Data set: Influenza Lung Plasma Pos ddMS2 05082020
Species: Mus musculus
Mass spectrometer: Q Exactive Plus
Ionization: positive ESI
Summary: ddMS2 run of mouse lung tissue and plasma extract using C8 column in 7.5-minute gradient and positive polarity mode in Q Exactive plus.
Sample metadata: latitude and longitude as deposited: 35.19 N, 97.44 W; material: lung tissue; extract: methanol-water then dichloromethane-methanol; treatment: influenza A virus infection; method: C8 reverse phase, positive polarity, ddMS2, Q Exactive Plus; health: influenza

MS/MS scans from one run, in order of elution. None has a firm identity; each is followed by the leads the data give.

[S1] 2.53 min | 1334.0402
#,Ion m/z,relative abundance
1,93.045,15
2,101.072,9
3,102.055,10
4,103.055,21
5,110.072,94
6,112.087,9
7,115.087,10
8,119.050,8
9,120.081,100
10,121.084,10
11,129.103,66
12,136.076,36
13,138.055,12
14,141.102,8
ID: Low-mass fragments fit 138.055 C7H8NO2+, 136.076 C8H10NO+, 129.103 C6H13N2O+, 120.081 C8H10N+, 115.087 C5H11N2O+, 112.087 C5H10N3+, 110.072 C5H8N3+, 103.055 C8H7+, 102.055 C4H8NO2+, 101.072 C4H9N2O+, 93.045 C5H5N2+. Often a marker: 136.076 (tyrosine immonium), 120.081 (phenylalanine immonium), 110.072 (histidine immonium); isomers are possible.

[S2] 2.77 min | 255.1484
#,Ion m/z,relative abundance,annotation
1,57.071,5,C4H9+ (loss of C12H10N2O)
2,79.055,4,C6H7+ (loss of C10H12N2O)
3,81.071,4,C6H9+ (loss of C10H10N2O)
4,95.086,4,C7H11+ (loss of C9H8N2O)
5,109.102,6,C8H13+ (loss of C8H6N2O)
6,134.060,51,C8H8NO+ (loss of C8H11N)
7,148.076,46,C9H10NO+ (loss of C7H9N)
8,195.138,14,
9,196.076,8,C13H10NO+ (loss of C3H9N)
10,223.123,5,
11,237.148,5,
12,239.118,9,C15H15N2O+ (loss of CH4)
13,240.126,27,C15H16N2O+•
14,255.149,100,C16H19N2O+ (precursor)
ID: Tentatively N,N-dimethyl-4-[4-(methylamino)benzoyl]aniline, CNc1ccc(C(=O)c2ccc(N(C)C)cc2)cc1 (C16H18N2O, [M+H]+). Class: Benzene and substituted derivatives. (p = 0.61).
Chance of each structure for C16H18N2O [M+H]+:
- N,N-dimethyl-4-[4-(methylamino)benzoyl]aniline, CNc1ccc(C(=O)c2ccc(N(C)C)cc2)cc1 0.61
- other 0.39

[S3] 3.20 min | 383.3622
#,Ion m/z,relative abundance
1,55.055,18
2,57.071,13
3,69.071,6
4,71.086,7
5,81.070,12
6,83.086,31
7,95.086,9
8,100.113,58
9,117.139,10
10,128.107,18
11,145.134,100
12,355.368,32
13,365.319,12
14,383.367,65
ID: Tentative formulas, best first: C23H47N2O2+ 0.68. The first would be C23H46N2O2 as [M+H]+. Assuming C23H47N2O2+: assigned ions: 355.368 C22H47N2O+, 145.134 C7H17N2O+, 128.107 C7H14NO+, 117.139 C6H17N2+, 100.113 C6H14N+, 95.086 C7H11+, 83.086 C6H11+, 81.070 C6H9+, 71.086 C5H11+, 69.071 C5H9+, 57.071 C4H9+, 55.055 C4H7+.

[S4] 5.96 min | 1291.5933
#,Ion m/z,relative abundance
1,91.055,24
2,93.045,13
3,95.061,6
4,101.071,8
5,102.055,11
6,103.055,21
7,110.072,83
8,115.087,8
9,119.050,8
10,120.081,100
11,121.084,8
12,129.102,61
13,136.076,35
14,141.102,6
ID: Low-mass fragments fit 136.076 C8H10NO+, 120.081 C8H10N+, 115.087 C5H11N2O+, 110.072 C5H8N3+, 103.055 C8H7+, 102.055 C4H8NO2+, 101.071 C4H9N2O+, 95.061 C5H7N2+, 93.045 C5H5N2+, 91.055 C7H7+. Often a marker: 136.076 (tyrosine immonium), 120.081 (phenylalanine immonium), 110.072 (histidine immonium); isomers are possible.

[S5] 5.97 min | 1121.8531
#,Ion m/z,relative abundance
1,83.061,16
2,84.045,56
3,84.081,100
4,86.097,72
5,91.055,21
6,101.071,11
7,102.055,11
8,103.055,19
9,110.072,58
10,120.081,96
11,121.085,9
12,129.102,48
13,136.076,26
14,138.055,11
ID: Low-mass fragments fit 138.055 C7H8NO2+, 120.081 C8H10N+, 110.072 C5H8N3+, 103.055 C8H7+, 102.055 C4H8NO2+, 101.071 C4H9N2O+, 91.055 C7H7+, 86.097 C5H12N+, 84.081 C5H10N+, 84.045 C4H6NO+, 83.061 C4H7N2+. Often a marker: 120.081 (phenylalanine immonium), 110.072 (histidine immonium), 91.055 (benzyl or tropylium); isomers are possible.

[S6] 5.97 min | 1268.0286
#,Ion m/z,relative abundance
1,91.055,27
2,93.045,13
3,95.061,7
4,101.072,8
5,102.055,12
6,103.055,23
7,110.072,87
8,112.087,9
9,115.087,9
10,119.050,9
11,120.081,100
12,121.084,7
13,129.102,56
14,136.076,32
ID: Low-mass fragments fit 120.081 C8H10N+, 115.087 C5H11N2O+, 112.087 C5H10N3+, 110.072 C5H8N3+, 103.055 C8H7+, 102.055 C4H8NO2+, 101.072 C4H9N2O+, 95.061 C5H7N2+, 93.045 C5H5N2+, 91.055 C7H7+. Often a marker: 120.081 (phenylalanine immonium), 110.072 (histidine immonium), 91.055 (benzyl or tropylium); isomers are possible.

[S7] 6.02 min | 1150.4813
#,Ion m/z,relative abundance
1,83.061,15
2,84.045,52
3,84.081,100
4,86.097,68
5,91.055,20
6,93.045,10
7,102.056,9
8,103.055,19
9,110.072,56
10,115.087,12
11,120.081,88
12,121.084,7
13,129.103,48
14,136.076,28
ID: Low-mass fragments fit 136.076 C8H10NO+, 129.103 C6H13N2O+, 120.081 C8H10N+, 115.087 C5H11N2O+, 110.072 C5H8N3+, 103.055 C8H7+, 102.056 C4H8NO2+, 93.045 C5H5N2+, 91.055 C7H7+, 86.097 C5H12N+, 84.081 C5H10N+, 84.045 C4H6NO+, 83.061 C4H7N2+. Often a marker: 136.076 (tyrosine immonium), 120.081 (phenylalanine immonium), 110.072 (histidine immonium); isomers are possible.

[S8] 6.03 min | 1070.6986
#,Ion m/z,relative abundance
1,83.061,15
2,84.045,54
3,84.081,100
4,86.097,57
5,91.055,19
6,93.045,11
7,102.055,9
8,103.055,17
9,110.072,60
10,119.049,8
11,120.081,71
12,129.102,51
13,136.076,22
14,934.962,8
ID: Low-mass fragments fit 136.076 C8H10NO+, 120.081 C8H10N+, 110.072 C5H8N3+, 103.055 C8H7+, 102.055 C4H8NO2+, 93.045 C5H5N2+, 91.055 C7H7+, 86.097 C5H12N+, 84.081 C5H10N+, 84.045 C4H6NO+, 83.061 C4H7N2+. Often a marker: 136.076 (tyrosine immonium), 120.081 (phenylalanine immonium), 110.072 (histidine immonium); isomers are possible.

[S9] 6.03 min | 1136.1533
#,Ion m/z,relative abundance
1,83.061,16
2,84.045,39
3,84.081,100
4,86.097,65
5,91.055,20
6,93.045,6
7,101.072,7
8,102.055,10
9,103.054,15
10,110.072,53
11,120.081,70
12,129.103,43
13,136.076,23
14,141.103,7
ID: Low-mass fragments fit 141.103 C7H13N2O+, 129.103 C6H13N2O+, 120.081 C8H10N+, 110.072 C5H8N3+, 103.054 C8H7+, 102.055 C4H8NO2+, 101.072 C4H9N2O+, 93.045 C5H5N2+, 91.055 C7H7+, 86.097 C5H12N+, 84.081 C5H10N+, 84.045 C4H6NO+, 83.061 C4H7N2+. Often a marker: 120.081 (phenylalanine immonium), 110.072 (histidine immonium), 91.055 (benzyl or tropylium); isomers are possible.
